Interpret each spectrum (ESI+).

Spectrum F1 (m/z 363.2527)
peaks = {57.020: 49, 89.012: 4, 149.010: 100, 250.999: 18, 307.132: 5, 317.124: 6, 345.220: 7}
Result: Composition C22H35O4+; not identified further. This scan alone may not settle the call. Much of the strong signal is not assigned to this ion. RT 55.1 min.

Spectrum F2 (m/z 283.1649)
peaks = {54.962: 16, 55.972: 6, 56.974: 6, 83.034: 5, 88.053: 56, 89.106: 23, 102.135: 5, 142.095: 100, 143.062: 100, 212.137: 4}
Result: Ion formula probably C14H23N2O4+. This scan alone may not settle the call. RT 55.1 min.

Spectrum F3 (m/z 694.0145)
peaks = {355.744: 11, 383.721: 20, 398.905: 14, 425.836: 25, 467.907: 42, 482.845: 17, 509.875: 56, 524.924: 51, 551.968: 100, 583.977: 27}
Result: Likely inorganic or metal-containing ion. RT 55.1 min.

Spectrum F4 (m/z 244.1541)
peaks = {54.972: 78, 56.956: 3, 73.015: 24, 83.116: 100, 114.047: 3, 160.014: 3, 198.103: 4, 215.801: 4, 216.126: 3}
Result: Composition C12H22NO4+; not identified further. This scan alone may not settle the call. Much of the strong signal is not assigned to this ion. RT 55.2 min.

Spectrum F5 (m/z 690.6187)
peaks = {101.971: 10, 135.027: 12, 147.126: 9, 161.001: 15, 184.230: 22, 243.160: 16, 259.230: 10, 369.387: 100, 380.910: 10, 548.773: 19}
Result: Ion formula probably C47H80NO2+. This scan alone may not settle the call. Much of the strong signal is not assigned to this ion. RT 55.2 min.

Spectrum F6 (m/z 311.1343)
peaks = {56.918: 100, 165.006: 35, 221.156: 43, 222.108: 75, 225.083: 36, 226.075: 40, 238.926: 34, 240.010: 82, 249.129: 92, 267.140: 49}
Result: Likely siloxane background ion. This scan alone may not settle the call. RT 55.2 min.

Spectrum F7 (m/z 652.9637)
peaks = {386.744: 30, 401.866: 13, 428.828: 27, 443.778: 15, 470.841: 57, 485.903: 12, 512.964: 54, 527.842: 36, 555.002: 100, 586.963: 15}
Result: Likely inorganic or metal-containing ion. RT 55.2 min.

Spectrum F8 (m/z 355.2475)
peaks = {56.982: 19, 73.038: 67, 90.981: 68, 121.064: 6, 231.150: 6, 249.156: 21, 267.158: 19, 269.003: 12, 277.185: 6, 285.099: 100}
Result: Ion formula probably C20H35O5+. This ion alone may not settle the call. Much of the strong signal is not assigned to this ion. RT 55.2 min.

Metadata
Sample origin: Homo sapiens
Mass spectrometer: Orbitrap Eclipse
Preparation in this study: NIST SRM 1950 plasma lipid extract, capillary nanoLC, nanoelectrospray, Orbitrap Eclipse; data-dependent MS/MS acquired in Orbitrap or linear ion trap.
This injection: material: plasma (NIST SRM 1950 reference material); method: MS/MS in quadrupole linear ion trap
Data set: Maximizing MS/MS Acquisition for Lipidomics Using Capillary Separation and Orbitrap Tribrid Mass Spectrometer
Keywords: lipidomics, nanoLC, tribrid instrument
